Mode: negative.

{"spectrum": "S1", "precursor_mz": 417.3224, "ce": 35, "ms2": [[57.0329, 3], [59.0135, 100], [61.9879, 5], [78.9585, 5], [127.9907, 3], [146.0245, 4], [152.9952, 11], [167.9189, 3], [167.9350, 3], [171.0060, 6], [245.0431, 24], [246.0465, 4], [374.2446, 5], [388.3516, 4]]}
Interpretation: Ion formula probably C23H45O6-. This scan alone may not settle the call. Confidence 0.80. Retention 4.1 min.
Fragment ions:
  m/z 59.0135 C2H3O2-

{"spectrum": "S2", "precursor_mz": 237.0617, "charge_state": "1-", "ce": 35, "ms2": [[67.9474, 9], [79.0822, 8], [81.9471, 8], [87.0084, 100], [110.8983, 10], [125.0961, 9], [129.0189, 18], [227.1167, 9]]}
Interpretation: Likely formula C8H14O8 ([M-H]-, ion C8H13O8-). Confidence 0.79. Retention 4.1 min.
Ranked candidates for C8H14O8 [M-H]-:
  0.30 3-Deoxy-manno-oct-2-ulosonic acid, O=C(O)C1(O)CC(O)C(O)C(C(O)CO)O1
  0.26 O=C(O)C(=O)CC(O)C(O)C(O)C(O)CO
  0.06 OCOC1C(C(O)CO)OC2OC(O)OC21
  0.38 something else
Fragment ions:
  m/z 87.0084 C3H3O3-
  m/z 129.0189 C5H5O4-

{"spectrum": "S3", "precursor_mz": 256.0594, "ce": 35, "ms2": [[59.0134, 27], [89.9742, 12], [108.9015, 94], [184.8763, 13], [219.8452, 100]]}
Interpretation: Likely inorganic or metal-containing ion. Confidence 0.80. Retention 4.1 min.

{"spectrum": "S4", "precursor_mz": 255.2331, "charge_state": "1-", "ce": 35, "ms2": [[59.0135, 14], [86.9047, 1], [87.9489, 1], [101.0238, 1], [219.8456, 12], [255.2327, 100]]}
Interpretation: Composition C16H31O2-; not identified further. Retention 4.1 min.

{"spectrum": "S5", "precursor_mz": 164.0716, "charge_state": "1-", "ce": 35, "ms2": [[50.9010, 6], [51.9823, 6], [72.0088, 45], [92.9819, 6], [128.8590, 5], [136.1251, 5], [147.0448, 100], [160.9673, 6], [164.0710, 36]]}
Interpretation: [M-H]- of C9H11NO2; best candidate, uncertain: Phenylalanine, NC(Cc1ccccc1)C(=O)O. Likely class: Carboxylic acids and derivatives. Confidence 0.62. Retention 4.1 min.
Ranked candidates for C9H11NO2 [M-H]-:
  0.62 Phenylalanine, NC(Cc1ccccc1)C(=O)O
  0.38 something else
Fragment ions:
  m/z 72.0088 C2H2NO2- (loss of C7H8)
  m/z 147.0448 C9H7O2- (loss of NH3)
  m/z 164.0710 C9H10NO2- precursor

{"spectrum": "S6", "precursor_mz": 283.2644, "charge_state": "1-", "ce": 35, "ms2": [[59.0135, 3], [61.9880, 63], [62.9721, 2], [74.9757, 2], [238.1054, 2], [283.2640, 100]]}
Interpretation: Ion formula probably C18H35O2-. Retention 4.1 min.

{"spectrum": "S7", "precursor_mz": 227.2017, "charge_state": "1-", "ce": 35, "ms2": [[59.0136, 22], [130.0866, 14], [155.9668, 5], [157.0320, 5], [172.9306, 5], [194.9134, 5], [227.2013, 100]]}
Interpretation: Likely formula C14H28O2 ([M-H]-, ion C14H27O2-). Retention 4.1 min.

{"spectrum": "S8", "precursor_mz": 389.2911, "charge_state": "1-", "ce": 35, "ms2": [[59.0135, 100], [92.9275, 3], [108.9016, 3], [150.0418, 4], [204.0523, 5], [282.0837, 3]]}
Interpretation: Ion formula probably C21H41O6-. Confidence 0.62. Retention 4.1 min.
Fragment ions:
  m/z 59.0135 C2H3O2-

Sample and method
Organism: Vibrio cholerae
MS platform: Thermo Fusion Orbitrap
Method: hilic neg
Material: bacterial cells
Strain: N16961 background
Study: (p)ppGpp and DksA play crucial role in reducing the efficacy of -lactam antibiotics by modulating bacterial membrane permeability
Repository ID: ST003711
